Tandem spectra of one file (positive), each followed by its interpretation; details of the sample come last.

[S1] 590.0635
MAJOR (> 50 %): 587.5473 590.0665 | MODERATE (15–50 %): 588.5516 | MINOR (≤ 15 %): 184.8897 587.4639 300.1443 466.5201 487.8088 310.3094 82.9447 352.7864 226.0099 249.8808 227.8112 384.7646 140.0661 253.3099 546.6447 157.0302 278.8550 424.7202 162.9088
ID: Likely inorganic or metal-containing ion. This scan alone may not settle the call. Estimated probability 0.78. Observed at 8.8 min.

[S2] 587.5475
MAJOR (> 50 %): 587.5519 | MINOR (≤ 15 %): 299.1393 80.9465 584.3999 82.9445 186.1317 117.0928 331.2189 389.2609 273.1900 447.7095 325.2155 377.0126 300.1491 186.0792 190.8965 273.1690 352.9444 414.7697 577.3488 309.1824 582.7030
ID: Best ion formula, uncertain: C36H72N2NaO2+. Another ion of the same compound would help confirm this. Observed at 8.8 min.

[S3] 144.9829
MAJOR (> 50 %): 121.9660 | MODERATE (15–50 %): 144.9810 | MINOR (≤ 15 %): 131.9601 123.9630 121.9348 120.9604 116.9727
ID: Likely inorganic or metal-containing ion. Estimated probability 0.80. Observed at 8.9 min.

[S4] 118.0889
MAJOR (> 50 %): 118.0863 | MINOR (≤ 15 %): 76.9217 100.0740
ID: Best ion formula, uncertain: C5H12NO2+. Observed at 8.5 min.

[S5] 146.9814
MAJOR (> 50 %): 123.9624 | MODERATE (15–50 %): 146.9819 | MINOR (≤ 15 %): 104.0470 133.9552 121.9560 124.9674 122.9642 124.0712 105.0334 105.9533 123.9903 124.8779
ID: Likely inorganic or metal-containing ion. Estimated probability 0.80. Observed at 8.9 min.

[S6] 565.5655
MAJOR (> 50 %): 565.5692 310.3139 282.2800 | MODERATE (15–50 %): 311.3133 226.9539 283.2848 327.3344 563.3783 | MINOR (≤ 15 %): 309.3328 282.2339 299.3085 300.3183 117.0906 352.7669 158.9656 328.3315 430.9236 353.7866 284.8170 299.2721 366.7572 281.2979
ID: Ion formula C36H73N2O2+; adduct and structure open. This scan alone may not settle the call. Observed at 8.8 min.

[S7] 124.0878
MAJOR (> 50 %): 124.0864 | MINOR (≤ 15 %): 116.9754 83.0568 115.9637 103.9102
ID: Best ion formula, uncertain: C6H10N3+. This scan alone may not settle the call. Observed at 8.8 min.

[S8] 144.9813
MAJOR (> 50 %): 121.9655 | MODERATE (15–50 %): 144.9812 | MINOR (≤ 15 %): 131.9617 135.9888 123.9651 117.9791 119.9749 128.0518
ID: Likely inorganic or metal-containing ion. Estimated probability 0.80. Observed at 8.8 min.

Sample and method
Organism or sample type: Homo sapiens
Mass spectrometer: impact
Clinical group: healthy
Extract: ethanol-water (9:1)
Time: day 0
Material: feces
Method: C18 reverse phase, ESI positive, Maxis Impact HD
Study: Malawi Legume Study
